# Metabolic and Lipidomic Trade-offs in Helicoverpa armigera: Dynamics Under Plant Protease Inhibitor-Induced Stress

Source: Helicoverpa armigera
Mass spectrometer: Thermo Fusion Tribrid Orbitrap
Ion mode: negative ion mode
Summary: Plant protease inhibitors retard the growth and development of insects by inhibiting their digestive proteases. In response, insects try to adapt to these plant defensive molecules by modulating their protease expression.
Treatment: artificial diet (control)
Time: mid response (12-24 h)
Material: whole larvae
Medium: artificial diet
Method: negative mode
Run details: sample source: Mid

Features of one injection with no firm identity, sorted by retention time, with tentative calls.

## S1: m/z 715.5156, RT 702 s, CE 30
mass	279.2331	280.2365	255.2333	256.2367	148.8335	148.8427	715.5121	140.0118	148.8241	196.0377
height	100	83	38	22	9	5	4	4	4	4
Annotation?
A weak lead: PE 34:2, C39H74NO8P, [M-H]-. What was isolated is the M+1 isotope of that ion.

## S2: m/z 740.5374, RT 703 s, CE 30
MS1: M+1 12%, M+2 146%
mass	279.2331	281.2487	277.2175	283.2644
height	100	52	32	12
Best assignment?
Ranked ion formulas (unconfirmed): C38H80NO8P2- 0.77. Assuming C38H80NO8P2-: fragments: 283.2644 C18H35O2-, 281.2487 C18H33O2-, 279.2331 C18H31O2-, 277.2175 C18H29O2-. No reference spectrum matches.

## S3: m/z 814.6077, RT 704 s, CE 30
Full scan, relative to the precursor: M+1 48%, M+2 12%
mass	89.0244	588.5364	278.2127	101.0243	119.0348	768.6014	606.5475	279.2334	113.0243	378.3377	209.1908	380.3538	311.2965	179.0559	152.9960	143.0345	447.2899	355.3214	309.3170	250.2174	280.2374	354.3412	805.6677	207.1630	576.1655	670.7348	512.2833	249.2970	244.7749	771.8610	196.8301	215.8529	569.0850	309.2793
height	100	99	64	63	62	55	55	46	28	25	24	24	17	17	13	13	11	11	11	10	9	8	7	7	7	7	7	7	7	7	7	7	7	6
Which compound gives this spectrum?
Tentative composition C45H84NO11-.
Assigned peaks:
  89.0244 C3H5O3-
  101.0243 C4H5O3-
  113.0243 C5H5O3-
  119.0348 C4H7O4-
  143.0345 C6H7O4-
  179.0559 C6H11O6-
  209.1908 C14H25O-
  250.2174 C16H28NO-
  278.2127 C17H28NO2-
  279.2334 C18H31O2-
  309.2793 C20H37O2-
  309.3170 C21H41O-
  311.2965 C20H39O2-
  355.3214 C22H43O3-
  378.3377 C24H44NO2-
  380.3538 C24H46NO2-
  447.2899 C30H39O3-
  588.5364 C38H70NO3-
  606.5475 C38H72NO4-
  768.6014 C44H82NO9- loss of CH2O2

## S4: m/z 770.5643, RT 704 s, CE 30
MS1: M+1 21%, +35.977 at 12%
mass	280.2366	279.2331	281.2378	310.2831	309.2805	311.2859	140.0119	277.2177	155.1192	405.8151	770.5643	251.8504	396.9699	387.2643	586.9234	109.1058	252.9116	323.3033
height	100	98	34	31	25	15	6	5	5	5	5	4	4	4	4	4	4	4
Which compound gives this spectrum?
Tentative composition C43H79NO8P-. What was isolated is the M+2 isotope of that ion.

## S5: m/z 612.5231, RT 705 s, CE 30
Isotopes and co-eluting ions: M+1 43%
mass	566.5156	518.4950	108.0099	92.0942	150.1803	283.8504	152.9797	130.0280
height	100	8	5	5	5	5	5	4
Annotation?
Tentative composition C36H70NO6-.
Assigned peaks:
  518.4950 C34H64NO2- loss of C2H6O4
  566.5156 C35H68NO4- loss of CH2O2

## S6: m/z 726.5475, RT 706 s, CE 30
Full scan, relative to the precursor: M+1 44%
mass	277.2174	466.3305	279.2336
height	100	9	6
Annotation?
Probably PE O-36:3, C41H78NO7P, as [M-H]-.
Assigned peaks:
  277.2174 C18H29O2-
  279.2336 C18H31O2-
  466.3305 C23H49NO6P-

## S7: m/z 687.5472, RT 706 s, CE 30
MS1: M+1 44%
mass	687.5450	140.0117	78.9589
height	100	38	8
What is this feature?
Probably PE-Cer 36:1;O2, C38H77N2O6P, as [M-H]-.
Assigned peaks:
  78.9589 O3P-
  140.0117 C2H7NO4P-
  687.5450 precursor

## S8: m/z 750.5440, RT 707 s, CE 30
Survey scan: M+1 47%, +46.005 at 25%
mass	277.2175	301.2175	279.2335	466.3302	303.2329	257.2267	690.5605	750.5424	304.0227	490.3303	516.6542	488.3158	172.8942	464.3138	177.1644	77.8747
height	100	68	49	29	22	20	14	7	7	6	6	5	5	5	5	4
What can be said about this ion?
Probably PE O-38:5, C43H78NO7P, as [M-H]-.
Assigned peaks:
  177.1644 C13H21-
  257.2267 C19H29-
  277.2175 C18H29O2-
  279.2335 C18H31O2-
  301.2175 C20H29O2-
  303.2329 C20H31O2-
  464.3138 C23H47NO6P-
  466.3302 C23H49NO6P-
  488.3158 C25H47NO6P-
  490.3303 C25H49NO6P-
  750.5424 precursor

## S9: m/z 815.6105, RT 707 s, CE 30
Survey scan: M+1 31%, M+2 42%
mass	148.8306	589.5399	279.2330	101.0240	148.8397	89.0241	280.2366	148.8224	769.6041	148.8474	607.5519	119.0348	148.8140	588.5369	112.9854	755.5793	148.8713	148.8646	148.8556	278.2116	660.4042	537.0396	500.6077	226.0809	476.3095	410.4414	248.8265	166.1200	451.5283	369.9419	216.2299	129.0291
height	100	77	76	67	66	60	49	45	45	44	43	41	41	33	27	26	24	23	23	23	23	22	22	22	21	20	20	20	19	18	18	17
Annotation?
The ion is C45H84NO11-. What was isolated is the M+1 isotope of that ion.

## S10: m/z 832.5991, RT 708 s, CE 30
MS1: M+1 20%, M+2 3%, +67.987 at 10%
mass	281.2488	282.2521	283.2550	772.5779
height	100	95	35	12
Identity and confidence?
Likely formula C44H84NO8P ([M+HCOO]-, ion C45H85NO10P-). Likely class: Glycerophospholipids. What was isolated is the M+2 isotope of that ion.

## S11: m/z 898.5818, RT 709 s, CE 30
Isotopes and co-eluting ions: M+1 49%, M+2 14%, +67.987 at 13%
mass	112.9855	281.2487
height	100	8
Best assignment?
Tentative composition C46H86NNaO12P-. This ion alone may not settle the call.
Assigned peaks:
  112.9855 C2H2NaO4-
  281.2487 C18H33O2-

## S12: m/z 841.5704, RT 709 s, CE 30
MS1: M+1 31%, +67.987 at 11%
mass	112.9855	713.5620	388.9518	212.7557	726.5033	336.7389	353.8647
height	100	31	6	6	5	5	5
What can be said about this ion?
Tentative composition C43H83N2NaO10P-. This ion alone may not settle the call.
Assigned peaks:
  112.9855 C2H2NaO4-
  713.5620 C40H78N2O6P-

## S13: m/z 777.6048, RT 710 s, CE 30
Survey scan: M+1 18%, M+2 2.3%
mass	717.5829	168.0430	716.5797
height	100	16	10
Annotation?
Probably SM 36:1;O2, C41H83N2O6P, as [M+HCOO]-. What was isolated is the M+2 isotope of that ion.

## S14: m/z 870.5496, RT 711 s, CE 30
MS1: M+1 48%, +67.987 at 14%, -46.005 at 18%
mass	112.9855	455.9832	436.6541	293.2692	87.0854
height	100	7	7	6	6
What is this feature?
Tentative composition C46H81NO12P-. This scan alone may not settle the call. Much of the strong signal is not assigned to this ion.

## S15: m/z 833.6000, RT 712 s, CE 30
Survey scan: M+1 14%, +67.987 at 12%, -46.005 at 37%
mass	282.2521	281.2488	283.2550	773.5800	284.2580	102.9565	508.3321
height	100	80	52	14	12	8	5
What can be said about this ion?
Tentative composition C44H86N2O10P-. This ion alone may not settle the call.
Assigned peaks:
  281.2488 C18H33O2-
  773.5800 C42H82N2O8P- loss of C2H4O2

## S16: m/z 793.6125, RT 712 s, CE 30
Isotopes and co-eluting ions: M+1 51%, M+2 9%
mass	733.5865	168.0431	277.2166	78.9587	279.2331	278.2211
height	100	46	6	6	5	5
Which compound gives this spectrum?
Probably SM 36:0;O3, C41H85N2O7P, as [M+HCOO]-.
Assigned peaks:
  78.9587 O3P-
  168.0431 C4H11NO4P-
  277.2166 C18H29O2-
  279.2331 C18H31O2-
  733.5865 C40H82N2O7P- loss of C2H4O2
